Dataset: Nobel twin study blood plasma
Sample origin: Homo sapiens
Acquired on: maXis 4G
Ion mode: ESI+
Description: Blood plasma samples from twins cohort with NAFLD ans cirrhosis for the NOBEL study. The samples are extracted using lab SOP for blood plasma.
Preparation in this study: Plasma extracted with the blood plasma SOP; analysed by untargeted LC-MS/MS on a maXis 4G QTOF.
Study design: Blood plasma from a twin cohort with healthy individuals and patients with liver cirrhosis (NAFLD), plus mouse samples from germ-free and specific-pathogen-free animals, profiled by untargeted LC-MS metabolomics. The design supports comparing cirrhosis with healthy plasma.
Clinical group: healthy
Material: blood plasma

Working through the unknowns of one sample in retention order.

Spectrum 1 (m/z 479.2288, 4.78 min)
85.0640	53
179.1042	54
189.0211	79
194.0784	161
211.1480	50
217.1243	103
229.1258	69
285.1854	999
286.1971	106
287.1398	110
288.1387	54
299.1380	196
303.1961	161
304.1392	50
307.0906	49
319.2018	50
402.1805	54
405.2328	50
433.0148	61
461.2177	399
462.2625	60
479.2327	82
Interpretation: Ion formula probably C26H31N4O5+.
Peaks: 85.0640 C5H9O+ | 211.1480 C16H19+ | 285.1854 C19H25O2+ | 287.1398 C16H19N2O3+ | 288.1387 C20H18NO+ | 299.1380 C17H19N2O3+ | 303.1961 C19H27O3+ | 319.2018 C18H27N2O3+ | 402.1805 C24H24N3O3+ (C2H7NO2 lost) | 461.2177 C26H29N4O4+ (H2O lost) | 479.2327 precursor

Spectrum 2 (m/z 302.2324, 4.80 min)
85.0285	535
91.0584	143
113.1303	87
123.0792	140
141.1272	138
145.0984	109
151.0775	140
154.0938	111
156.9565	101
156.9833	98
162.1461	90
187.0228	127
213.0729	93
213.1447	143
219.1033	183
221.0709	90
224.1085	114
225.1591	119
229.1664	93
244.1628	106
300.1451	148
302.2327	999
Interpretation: Ion formula probably C16H32NO4+.

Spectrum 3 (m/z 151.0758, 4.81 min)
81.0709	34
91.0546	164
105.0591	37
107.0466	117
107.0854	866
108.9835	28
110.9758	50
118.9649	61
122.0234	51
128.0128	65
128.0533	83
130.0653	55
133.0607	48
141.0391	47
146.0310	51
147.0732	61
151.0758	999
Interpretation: C9H11O2+; most likely C9H10O2 as [M+H]+. No structure assigned. This scan alone may not settle the call.
Possible structures for C9H10O2 [M+H]+ (probability): 3,4-Dimethylbenzoic acid, Cc1ccc(C(=O)O)cc1C, p=21% | Hydrocinnamic acid, O=C(O)CCc1ccccc1, p=8% | 3,5-dimethylbenzoic acid, Cc1cc(C)cc(C(=O)O)c1, p=7% | 2,3-dimethylbenzoic acid, Cc1cccc(C(=O)O)c1C, p=6% | 2,4-dimethylbenzoic acid, Cc1ccc(C(=O)O)c(C)c1, p=5% | other, p=53%
Peaks: 91.0546 C7H7+ (C2H4O2 lost) | 107.0854 C8H11+ (CO2 lost) | 151.0758 precursor

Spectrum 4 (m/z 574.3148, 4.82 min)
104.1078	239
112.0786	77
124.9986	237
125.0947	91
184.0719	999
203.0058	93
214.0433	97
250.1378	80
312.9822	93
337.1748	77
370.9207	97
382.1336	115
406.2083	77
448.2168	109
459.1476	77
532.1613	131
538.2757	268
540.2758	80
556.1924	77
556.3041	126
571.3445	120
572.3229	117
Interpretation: Ion formula probably C28H49NO9P+. This scan alone may not settle the call.

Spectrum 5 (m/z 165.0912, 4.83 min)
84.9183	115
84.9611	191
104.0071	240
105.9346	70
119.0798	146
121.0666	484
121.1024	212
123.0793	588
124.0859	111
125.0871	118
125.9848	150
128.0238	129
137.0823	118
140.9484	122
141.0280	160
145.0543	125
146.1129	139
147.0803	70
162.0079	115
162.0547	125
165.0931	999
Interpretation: Losses from the precursor: H2O to 147.0803, CO2 to 121.1024. No formula scored well. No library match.

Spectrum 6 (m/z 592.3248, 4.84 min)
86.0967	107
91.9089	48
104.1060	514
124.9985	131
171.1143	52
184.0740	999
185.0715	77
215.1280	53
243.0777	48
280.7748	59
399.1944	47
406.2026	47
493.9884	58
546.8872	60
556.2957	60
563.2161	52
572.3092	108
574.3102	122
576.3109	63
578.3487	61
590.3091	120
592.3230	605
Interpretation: C28H51NO10P+; most likely C28H50NO10P as [M+H]+. No structure assigned.
Possible structures for C28H50NO10P [M+H]+ (probability): 2-(prostaglandin H2)-glycero-3-phosphocholine, CCCCCC(O)C=CC1C2CC(OO2)C1CC=CCCCC(=O)OC(CO)COP(=O)([O-])OCC[N+](C)(C)C, p=38% | 2-(prostaglandin E2)-glycero-3-phosphocholine, CCCCCC(O)C=CC1C(O)CC(=O)C1CC=CCCCC(=O)OC(CO)COP(=O)([O-])OCC[N+](C)(C)C, p=37% | other, p=25%
Peaks: 86.0967 C5H12N+ | 104.1060 C5H14NO+ | 184.0740 C5H15NO4P+ | 215.1280 C11H19O4+ | 243.0777 C11H16O4P+ | 592.3230 precursor

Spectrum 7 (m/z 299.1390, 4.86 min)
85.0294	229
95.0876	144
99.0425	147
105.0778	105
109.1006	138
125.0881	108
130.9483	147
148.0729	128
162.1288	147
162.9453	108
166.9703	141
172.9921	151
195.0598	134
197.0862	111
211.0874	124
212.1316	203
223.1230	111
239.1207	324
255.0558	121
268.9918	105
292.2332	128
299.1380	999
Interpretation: Ion formula probably C17H19N2O3+. This scan alone may not settle the call.

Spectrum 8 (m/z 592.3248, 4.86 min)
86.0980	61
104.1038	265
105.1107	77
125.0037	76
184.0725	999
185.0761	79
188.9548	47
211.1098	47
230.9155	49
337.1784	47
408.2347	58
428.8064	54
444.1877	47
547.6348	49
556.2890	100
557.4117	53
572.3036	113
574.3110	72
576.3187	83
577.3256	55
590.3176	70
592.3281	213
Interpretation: C28H51NO10P+; most likely C28H50NO10P as [M+H]+. No structure assigned. Class: Fatty Acyls.
Possible structures for C28H50NO10P [M+H]+ (probability): 2-(prostaglandin H2)-glycero-3-phosphocholine, CCCCCC(O)C=CC1C2CC(OO2)C1CC=CCCCC(=O)OC(CO)COP(=O)([O-])OCC[N+](C)(C)C, p=38% | 2-(prostaglandin E2)-glycero-3-phosphocholine, CCCCCC(O)C=CC1C(O)CC(=O)C1CC=CCCCC(=O)OC(CO)COP(=O)([O-])OCC[N+](C)(C)C, p=35% | other, p=27%
Peaks: 184.0725 C5H15NO4P+ | 211.1098 C8H20O4P+ | 337.1784 C15H30O6P+ | 592.3281 precursor

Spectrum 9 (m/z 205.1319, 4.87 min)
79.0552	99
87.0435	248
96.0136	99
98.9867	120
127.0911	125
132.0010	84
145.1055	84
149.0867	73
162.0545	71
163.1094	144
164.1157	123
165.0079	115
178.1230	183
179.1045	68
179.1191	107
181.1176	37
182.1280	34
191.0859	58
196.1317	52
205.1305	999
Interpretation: Ion formula probably C10H18N2NaO+. This scan alone may not settle the call.

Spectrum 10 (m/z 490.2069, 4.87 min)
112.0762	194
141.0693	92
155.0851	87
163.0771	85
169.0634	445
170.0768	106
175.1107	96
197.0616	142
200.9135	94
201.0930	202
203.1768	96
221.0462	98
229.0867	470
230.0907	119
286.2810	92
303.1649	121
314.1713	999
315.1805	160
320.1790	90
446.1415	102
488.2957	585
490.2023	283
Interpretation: Ion formula probably C25H32NO9+.
Peaks: 112.0762 C6H10NO+ | 141.0693 C11H9+ | 155.0851 C12H11+ | 175.1107 C12H15O+ | 229.0867 C14H13O3+ | 314.1713 C16H26O6+• | 315.1805 C16H27O6+ | 490.2023 precursor

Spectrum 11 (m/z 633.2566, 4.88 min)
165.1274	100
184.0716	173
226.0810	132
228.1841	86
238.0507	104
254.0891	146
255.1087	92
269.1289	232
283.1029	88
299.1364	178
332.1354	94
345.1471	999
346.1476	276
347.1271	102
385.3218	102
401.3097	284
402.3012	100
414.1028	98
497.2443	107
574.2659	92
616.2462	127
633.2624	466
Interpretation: Low-mass fragments fit 165.1274 C11H17O+. No formula scored well. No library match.

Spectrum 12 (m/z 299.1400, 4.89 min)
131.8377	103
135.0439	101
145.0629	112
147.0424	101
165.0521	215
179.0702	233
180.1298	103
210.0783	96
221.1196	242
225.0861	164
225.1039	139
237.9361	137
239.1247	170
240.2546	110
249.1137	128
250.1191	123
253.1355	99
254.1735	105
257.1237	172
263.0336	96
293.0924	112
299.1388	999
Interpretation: Ion formula probably C17H19N2O3+. This scan alone may not settle the call.

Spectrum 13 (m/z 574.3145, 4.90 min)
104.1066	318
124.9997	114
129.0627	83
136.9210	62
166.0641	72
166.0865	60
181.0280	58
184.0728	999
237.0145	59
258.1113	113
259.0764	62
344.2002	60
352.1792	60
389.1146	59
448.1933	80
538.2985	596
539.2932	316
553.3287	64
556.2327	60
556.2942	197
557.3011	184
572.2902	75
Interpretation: A weak lead: LPC 20:5;O2, C28H48NO9P, [M+H]+.
Peaks: 104.1066 C5H14NO+ | 124.9997 C2H6O4P+ | 166.0641 C12H8N+ | 166.0865 C9H12NO2+ | 184.0728 C5H15NO4P+ | 258.1113 C15H16NO3+

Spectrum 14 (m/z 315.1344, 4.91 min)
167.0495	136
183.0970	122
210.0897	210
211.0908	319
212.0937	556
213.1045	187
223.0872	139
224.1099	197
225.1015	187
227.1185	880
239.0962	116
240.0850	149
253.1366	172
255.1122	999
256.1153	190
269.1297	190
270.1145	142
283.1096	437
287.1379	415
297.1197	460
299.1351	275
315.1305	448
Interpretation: Composition C17H19N2O4+; not identified further.

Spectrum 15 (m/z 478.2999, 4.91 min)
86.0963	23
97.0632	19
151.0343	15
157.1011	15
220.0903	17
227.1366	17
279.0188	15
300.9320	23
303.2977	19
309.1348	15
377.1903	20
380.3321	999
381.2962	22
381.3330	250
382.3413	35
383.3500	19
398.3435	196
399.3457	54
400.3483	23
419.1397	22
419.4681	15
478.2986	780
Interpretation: Ion formula probably C27H44NO4S+. This scan alone may not settle the call.
Peaks: 380.3321 C27H42N+ (H2O4S lost) | 478.2986 precursor

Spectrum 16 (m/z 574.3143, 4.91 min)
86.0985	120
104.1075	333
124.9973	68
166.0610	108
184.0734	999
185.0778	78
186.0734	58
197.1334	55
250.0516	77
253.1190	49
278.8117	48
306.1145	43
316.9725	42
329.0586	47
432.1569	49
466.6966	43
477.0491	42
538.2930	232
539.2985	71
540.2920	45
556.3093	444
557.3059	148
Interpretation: C28H49NO9P+; most likely C28H48NO9P as [M+H]+. No structure assigned.
Possible structures for C28H50NO10P [M+H-H2O]+ (probability): 2-(prostaglandin E2)-glycero-3-phosphocholine, CCCCCC(O)C=CC1C(O)CC(=O)C1CC=CCCCC(=O)OC(CO)COP(=O)([O-])OCC[N+](C)(C)C, p=15% | 2-(prostaglandin H2)-glycero-3-phosphocholine, CCCCCC(O)C=CC1C2CC(OO2)C1CC=CCCCC(=O)OC(CO)COP(=O)([O-])OCC[N+](C)(C)C, p=12% | other, p=73%
Peaks: 104.1075 C5H14NO+ | 184.0734 C5H15NO4P+ | 253.1190 C10H22O5P+ | 538.2930 C28H45NO7P+ (2 H2O lost)

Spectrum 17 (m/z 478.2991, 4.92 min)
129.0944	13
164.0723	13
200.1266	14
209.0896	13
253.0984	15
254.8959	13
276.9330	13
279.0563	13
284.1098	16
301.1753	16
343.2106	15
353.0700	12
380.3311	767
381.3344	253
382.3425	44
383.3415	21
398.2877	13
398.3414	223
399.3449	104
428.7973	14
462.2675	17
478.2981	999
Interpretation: Ion formula probably C27H44NO4S+. Class: Steroids and steroid derivatives.
Peaks: 380.3311 C27H42N+ (H2O4S lost) | 398.3414 C27H44NO+ (SO3 lost) | 478.2981 precursor

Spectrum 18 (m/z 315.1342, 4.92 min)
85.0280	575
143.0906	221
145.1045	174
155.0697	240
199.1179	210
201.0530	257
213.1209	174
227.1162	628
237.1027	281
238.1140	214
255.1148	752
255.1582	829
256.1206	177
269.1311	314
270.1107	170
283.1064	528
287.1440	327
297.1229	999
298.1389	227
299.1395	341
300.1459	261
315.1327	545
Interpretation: Composition C17H19N2O4+; not identified further.

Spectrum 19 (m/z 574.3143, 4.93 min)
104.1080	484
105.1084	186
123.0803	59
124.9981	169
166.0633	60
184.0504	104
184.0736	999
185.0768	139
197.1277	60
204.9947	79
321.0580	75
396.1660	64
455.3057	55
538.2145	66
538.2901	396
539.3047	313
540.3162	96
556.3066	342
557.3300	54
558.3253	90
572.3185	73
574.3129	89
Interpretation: C28H49NO9P+; most likely C28H48NO9P as [M+H]+. No structure assigned.

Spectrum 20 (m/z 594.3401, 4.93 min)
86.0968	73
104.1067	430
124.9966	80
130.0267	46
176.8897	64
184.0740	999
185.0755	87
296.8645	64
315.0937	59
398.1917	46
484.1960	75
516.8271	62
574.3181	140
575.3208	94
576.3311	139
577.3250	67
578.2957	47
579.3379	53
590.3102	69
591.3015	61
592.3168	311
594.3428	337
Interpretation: Ion formula probably C28H53NO10P+.
Peaks: 86.0968 C5H12N+ | 104.1067 C5H14NO+ | 130.0267 CH9NO4P+ | 184.0740 C5H15NO4P+ | 576.3311 C28H51NO9P+ (H2O lost) | 594.3428 precursor

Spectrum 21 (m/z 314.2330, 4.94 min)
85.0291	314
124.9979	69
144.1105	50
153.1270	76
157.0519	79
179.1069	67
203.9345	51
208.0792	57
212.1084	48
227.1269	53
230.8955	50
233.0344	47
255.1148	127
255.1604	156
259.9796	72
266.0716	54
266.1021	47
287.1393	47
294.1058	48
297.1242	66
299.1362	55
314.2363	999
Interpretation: Losses from the precursor: C3H9N to 255.1604. Low-mass fragments fit 153.1270 C10H17O+. No formula scored well. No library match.

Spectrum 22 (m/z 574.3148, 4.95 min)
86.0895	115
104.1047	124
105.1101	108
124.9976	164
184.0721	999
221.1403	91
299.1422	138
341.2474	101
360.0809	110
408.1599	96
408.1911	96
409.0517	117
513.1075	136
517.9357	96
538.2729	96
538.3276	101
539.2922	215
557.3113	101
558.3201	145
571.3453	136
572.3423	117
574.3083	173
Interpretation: Ion formula probably C28H49NO9P+. This scan alone may not settle the call.
